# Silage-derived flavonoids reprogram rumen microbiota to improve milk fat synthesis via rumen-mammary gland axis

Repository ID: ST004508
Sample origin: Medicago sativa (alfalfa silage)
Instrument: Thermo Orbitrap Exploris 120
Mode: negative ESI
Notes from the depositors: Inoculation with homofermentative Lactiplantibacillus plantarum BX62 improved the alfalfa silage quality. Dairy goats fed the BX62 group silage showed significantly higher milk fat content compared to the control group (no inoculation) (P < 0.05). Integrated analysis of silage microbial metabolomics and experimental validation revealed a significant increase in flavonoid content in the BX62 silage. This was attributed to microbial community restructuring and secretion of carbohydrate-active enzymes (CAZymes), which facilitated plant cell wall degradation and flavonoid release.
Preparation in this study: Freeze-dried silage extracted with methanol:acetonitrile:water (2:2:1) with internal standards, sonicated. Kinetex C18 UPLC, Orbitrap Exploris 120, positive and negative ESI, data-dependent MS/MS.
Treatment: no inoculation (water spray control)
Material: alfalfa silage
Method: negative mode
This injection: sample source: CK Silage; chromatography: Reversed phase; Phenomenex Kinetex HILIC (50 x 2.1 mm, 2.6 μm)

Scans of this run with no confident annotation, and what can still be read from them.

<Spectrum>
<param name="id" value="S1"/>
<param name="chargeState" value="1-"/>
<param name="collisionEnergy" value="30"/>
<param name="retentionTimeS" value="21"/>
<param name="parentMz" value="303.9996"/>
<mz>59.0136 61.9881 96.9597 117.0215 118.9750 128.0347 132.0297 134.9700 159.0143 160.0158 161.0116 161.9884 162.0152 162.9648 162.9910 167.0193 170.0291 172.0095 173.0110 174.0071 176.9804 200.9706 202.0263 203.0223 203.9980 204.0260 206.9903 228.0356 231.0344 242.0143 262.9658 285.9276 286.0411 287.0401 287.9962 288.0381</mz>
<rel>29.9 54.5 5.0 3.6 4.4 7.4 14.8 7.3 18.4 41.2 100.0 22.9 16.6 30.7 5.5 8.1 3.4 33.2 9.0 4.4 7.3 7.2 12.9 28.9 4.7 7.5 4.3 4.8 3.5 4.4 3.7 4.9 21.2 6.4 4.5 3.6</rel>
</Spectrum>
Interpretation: Small ions: 59.0136 C2H3O2-. Formula: undetermined. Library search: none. The spectrum may be mixed.

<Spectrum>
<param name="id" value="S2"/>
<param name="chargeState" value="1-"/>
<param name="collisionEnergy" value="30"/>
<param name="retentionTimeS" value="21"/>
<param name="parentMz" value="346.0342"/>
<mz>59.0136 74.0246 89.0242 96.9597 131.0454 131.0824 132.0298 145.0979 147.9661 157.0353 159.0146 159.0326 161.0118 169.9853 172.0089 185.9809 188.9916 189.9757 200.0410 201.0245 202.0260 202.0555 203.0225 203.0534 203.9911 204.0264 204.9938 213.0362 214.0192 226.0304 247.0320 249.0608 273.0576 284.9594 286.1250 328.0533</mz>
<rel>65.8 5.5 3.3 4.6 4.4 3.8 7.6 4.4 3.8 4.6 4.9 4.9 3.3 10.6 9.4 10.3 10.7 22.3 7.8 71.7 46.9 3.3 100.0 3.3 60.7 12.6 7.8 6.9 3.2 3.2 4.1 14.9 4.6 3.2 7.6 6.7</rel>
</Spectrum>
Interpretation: Small ions: 74.0246 C2H4NO2-, 59.0136 C2H3O2-. Formula: undetermined. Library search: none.

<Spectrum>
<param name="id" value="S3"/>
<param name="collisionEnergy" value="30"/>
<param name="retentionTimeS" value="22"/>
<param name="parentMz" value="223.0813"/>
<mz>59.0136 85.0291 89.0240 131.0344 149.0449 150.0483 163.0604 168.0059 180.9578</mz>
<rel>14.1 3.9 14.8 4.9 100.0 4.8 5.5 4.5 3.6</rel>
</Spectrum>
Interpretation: Ion formula probably C8H15O7-. Confidence 0.87.
Assigned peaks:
- m/z 59.0136 C2H3O2- (loss of C6H12O5)
- m/z 89.0240 C3H5O3- (loss of C5H10O4)
- m/z 131.0344 C5H7O4- (loss of C3H8O3)
- m/z 149.0449 C5H9O5- (loss of C3H6O2)
- m/z 163.0604 C6H11O5- (loss of C2H4O2)

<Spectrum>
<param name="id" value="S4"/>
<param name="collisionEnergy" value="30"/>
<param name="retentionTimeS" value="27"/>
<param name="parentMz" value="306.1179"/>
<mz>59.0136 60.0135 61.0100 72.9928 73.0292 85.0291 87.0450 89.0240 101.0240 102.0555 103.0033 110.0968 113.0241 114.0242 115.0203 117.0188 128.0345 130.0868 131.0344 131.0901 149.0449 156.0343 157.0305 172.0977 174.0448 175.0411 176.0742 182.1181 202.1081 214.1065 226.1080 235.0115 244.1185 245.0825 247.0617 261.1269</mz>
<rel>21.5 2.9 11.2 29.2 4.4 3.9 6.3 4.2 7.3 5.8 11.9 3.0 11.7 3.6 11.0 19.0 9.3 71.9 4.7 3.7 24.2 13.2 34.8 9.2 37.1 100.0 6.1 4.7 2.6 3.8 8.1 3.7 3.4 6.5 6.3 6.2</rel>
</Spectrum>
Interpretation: C12H20NO8-; most likely C12H21NO8 as [M-H]-. No structure assigned.

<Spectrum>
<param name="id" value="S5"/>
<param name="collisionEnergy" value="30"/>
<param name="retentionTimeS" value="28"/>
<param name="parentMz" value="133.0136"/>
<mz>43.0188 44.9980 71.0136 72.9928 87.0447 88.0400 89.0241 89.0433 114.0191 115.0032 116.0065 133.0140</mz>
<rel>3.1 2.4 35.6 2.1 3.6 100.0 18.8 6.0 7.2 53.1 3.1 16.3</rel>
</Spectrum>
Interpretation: Ion formula C4H5O5-; adduct and structure open. Confidence 1.00. The spectrum may be mixed.
Assigned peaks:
- m/z 71.0136 C3H3O2- (loss of CH2O3)
- m/z 89.0241 C3H5O3- (loss of CO2)
- m/z 115.0032 C4H3O4- (loss of H2O)
- m/z 133.0140 C4H5O5- (precursor)

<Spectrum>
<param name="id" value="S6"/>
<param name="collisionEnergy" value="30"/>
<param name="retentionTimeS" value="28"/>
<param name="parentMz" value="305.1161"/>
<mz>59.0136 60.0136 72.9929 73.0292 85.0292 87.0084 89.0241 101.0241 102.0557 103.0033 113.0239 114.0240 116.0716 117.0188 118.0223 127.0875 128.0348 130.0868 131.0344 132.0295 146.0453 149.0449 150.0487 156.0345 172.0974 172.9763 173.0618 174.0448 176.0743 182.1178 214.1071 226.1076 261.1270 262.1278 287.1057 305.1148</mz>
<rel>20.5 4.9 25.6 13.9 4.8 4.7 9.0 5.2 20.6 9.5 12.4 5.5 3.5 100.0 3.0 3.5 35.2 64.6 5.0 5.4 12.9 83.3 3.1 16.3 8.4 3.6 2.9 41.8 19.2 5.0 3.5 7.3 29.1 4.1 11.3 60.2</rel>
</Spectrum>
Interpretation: Small ions: 172.0974 C8H14NO3-, 149.0449 C5H9O5-, 146.0453 C5H8NO4-, 130.0868 C6H12NO2-, 128.0348 C5H6NO3-, 117.0188 C4H5O4-, 113.0239 C5H5O3-, 103.0033 C3H3O4-, 102.0557 C4H8NO2-, 101.0241 C4H5O3-, 89.0241 C3H5O3-, 73.0292 C3H5O2-, 72.9929 C2HO3-, 59.0136 C2H3O2-. Formula: undetermined. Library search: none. The spectrum may be mixed.

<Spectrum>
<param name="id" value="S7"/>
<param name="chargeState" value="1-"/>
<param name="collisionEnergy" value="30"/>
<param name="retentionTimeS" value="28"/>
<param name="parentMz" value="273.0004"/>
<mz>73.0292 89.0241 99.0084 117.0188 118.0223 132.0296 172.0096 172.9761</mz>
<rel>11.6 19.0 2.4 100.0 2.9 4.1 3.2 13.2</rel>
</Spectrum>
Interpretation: Tentative formulas, best first: C6H10O10P-, score 0.77; C9H9N2O4S2-, score 0.20. Top candidate: [M-H]- of C6H11O10P. Assuming C6H10O10P-: fragment formulas: 117.0188 C4H5O4-, 89.0241 C3H5O3-, 73.0292 C3H5O2-. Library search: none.

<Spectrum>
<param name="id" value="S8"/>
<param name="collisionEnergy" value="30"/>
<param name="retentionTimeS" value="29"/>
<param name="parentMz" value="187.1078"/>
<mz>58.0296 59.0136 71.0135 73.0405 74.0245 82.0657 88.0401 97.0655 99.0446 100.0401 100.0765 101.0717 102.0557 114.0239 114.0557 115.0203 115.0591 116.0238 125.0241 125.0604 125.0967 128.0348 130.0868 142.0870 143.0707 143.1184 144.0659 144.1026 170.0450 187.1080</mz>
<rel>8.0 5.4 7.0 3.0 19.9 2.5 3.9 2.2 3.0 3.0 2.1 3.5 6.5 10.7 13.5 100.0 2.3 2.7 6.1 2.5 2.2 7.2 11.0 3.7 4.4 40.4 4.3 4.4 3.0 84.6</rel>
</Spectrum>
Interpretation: C8H15N2O3-; most likely C8H16N2O3 as [M-H]-. No structure assigned. The spectrum may be mixed.

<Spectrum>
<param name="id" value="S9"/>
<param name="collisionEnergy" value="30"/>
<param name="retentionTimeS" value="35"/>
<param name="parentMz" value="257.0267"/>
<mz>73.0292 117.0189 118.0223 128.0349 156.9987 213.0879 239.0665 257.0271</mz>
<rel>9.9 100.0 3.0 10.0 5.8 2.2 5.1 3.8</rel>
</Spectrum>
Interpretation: Small ions: 117.0189 C4H5O4-, 73.0292 C3H5O2-. Formula: undetermined. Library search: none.

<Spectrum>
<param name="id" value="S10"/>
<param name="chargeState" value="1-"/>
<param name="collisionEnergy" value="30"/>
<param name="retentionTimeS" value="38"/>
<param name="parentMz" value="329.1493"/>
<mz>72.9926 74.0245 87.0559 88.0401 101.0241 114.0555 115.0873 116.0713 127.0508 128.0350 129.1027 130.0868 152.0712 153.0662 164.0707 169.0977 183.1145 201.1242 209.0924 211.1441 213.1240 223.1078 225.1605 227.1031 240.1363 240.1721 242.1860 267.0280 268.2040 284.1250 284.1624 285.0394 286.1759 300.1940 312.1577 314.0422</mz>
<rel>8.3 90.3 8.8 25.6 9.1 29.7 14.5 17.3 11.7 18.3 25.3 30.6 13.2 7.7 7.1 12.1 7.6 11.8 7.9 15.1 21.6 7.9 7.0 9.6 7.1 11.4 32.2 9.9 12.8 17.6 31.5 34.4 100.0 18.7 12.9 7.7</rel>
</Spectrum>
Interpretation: Ion formula C18H21N2O4-; adduct and structure open. Likely class: Carboxylic acids and derivatives. This ion alone may not settle the call. Confidence 0.96.
Assigned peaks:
- m/z 72.9926 C2HO3-
- m/z 74.0245 C2H4NO2-
- m/z 87.0559 C3H7N2O-
- m/z 88.0401 C3H6NO2-
- m/z 101.0241 C4H5O3-
- m/z 114.0555 C5H8NO2-
- m/z 115.0873 C5H11N2O-
- m/z 116.0713 C5H10NO2-
- m/z 127.0508 C5H7N2O2-
- m/z 128.0350 C5H6NO3-
- m/z 129.1027 C6H13N2O-
- m/z 130.0868 C6H12NO2- (loss of C12H9NO2)
- m/z 152.0712 C8H10NO2- (loss of C10H11NO2)
- m/z 153.0662 C7H9N2O2- (loss of C11H12O2)
- m/z 164.0707 C9H10NO2- (loss of C9H11NO2)
- m/z 169.0977 C8H13N2O2- (loss of C10H8O2)
- m/z 209.0924 C10H13N2O3- (loss of C8H8O)
- m/z 213.1240 C10H17N2O3- (loss of C8H4O)
- m/z 223.1078 C11H15N2O3- (loss of C7H6O)
- m/z 227.1031 C10H15N2O4- (loss of C8H6)

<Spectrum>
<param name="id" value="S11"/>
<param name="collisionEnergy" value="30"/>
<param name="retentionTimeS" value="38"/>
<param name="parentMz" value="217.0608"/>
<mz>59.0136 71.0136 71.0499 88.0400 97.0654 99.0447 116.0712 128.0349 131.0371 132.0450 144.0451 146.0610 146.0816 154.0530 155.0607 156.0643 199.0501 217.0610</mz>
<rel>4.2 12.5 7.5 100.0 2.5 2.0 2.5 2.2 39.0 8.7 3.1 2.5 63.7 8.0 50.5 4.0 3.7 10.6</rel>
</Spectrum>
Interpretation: C11H9N2O3-; most likely C11H10N2O3 as [M-H]-. No structure assigned.

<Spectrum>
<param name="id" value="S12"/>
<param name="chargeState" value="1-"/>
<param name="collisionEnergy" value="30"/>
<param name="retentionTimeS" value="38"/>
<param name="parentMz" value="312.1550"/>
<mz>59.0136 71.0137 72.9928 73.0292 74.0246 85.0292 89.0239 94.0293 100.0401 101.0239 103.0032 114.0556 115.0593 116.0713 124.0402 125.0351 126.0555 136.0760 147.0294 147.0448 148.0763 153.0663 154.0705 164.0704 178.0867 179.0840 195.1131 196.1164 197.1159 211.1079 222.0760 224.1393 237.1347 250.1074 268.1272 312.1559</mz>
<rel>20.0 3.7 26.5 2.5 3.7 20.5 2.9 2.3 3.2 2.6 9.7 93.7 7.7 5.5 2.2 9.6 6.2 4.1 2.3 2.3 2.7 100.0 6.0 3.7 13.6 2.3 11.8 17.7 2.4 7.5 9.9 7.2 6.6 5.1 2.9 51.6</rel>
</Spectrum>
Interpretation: Tentatively Thr-Pro-Pro, CC(O)C(N)C(=O)N1CCCC1C(=O)N1CCCC1C(=O)O or a related isomer (C14H23N3O5, [M-H]-). Confidence 0.51.
Possible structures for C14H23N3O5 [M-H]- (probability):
- Thr-Pro-Pro, CC(O)C(N)C(=O)N1CCCC1C(=O)N1CCCC1C(=O)O 51%
- Pro-Thr-Pro, CC(O)C(NC(=O)C1CCCN1)C(=O)N1CCCC1C(=O)O 5%
- not listed 44%
Assigned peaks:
- m/z 59.0136 C2H3O2-
- m/z 72.9928 C2HO3-
- m/z 85.0292 C4H5O2-
- m/z 103.0032 C3H3O4-
- m/z 114.0556 C5H8NO2- (loss of C9H14N2O3)
- m/z 116.0713 C5H10NO2- (loss of C9H12N2O3)
- m/z 125.0351 C5H5N2O2- (loss of C9H17NO3)
- m/z 126.0555 C6H8NO2- (loss of C8H14N2O3)
- m/z 136.0760 C8H10NO- (loss of C6H12N2O4)
- m/z 153.0663 C7H9N2O2- (loss of C7H13NO3)
- m/z 178.0867 C10H12NO2- (loss of C4H10N2O3)
- m/z 195.1131 C10H15N2O2- (loss of C4H7NO3)
- m/z 211.1079 C10H15N2O3- (loss of C4H7NO2)
- m/z 222.0760 C11H12NO4- (loss of C3H10N2O)
- m/z 224.1393 C11H18N3O2- (loss of C3H4O3)
- m/z 250.1074 C13H16NO4- (loss of CH6N2O)
- m/z 312.1559 C14H22N3O5- (precursor)

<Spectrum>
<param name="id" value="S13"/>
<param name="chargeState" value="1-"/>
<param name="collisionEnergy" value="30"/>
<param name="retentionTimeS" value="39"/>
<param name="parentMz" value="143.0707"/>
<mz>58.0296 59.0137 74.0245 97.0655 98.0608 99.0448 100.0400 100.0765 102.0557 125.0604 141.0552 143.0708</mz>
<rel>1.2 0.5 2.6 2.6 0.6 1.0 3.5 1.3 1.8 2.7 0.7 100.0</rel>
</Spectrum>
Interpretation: Ion formula C7H11O3-; adduct and structure open.

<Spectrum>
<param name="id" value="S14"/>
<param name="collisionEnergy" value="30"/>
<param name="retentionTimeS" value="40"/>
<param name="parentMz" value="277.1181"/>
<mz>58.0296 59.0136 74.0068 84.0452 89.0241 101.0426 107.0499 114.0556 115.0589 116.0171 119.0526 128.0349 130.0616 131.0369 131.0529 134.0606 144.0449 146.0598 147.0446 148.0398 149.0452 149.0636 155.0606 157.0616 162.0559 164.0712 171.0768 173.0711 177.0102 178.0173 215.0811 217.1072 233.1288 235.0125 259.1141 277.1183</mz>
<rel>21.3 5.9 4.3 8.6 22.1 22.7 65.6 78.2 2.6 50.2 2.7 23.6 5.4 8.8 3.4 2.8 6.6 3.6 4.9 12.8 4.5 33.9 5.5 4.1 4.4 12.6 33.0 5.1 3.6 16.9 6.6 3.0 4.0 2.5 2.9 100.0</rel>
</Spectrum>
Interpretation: Small ions: 171.0768 C7H11N2O3-, 157.0616 C6H9N2O3-, 128.0349 C5H6NO3-, 114.0556 C5H8NO2-, 107.0499 C7H7O-, 89.0241 C3H5O3-, 84.0452 C4H6NO-, 59.0136 C2H3O2-, 58.0296 C2H4NO-. Formula: undetermined. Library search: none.

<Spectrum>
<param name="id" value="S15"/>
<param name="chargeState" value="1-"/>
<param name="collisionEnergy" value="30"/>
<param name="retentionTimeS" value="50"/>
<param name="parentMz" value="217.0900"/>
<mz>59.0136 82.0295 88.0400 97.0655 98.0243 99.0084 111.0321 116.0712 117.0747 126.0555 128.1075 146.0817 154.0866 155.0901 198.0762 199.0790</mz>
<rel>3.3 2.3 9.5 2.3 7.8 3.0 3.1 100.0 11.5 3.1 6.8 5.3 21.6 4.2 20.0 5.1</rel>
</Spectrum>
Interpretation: [M-H]- of C9H15NO5; best candidate, uncertain: 2-(3-carboxypropanoylamino)-3-methylbutanoic acid, CC(C)C(NC(=O)CCC(=O)O)C(=O)O. Likely class: Carboxylic acids and derivatives. The selected precursor is its M+1 isotope peak. Confidence 0.61.

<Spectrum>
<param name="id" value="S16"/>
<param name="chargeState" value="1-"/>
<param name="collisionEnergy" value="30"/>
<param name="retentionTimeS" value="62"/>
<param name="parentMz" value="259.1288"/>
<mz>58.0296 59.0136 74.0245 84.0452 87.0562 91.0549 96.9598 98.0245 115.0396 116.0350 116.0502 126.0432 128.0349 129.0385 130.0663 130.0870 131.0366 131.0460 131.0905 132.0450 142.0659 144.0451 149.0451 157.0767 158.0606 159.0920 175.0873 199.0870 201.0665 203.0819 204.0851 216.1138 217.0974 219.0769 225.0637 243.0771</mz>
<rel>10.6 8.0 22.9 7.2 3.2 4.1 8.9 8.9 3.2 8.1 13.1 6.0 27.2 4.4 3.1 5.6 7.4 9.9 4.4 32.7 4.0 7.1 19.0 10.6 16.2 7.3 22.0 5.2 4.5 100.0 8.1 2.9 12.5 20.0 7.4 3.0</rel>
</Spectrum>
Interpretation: Ion formula probably C11H19N2O5-. Likely class: Carboxylic acids and derivatives. Confidence 0.62.
Assigned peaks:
- m/z 58.0296 C2H4NO-
- m/z 59.0136 C2H3O2-
- m/z 74.0245 C2H4NO2- (loss of C9H15NO3)
- m/z 84.0452 C4H6NO- (loss of C7H13NO4)
- m/z 91.0549 C7H7- (loss of C4H12N2O5)
- m/z 98.0245 C4H4NO2- (loss of C7H15NO3)
- m/z 116.0350 C4H6NO3- (loss of C7H13NO2)
- m/z 116.0502 C8H6N- (loss of C3H13NO5)
- m/z 128.0349 C5H6NO3- (loss of C6H13NO2)
- m/z 130.0870 C6H12NO2- (loss of C5H7NO3)
- m/z 131.0460 C4H7N2O3- (loss of C7H12O2)
- m/z 132.0450 C8H6NO- (loss of C3H13NO4)
- m/z 144.0451 C9H6NO- (loss of C2H13NO4)
- m/z 149.0451 C5H9O5- (loss of C6H10N2)
- m/z 157.0767 C10H9N2- (loss of CH10O5)
- m/z 158.0606 C10H8NO- (loss of CH11NO4)
- m/z 159.0920 C10H11N2- (loss of CH8O5)
- m/z 175.0873 C10H11N2O- (loss of CH8O4)
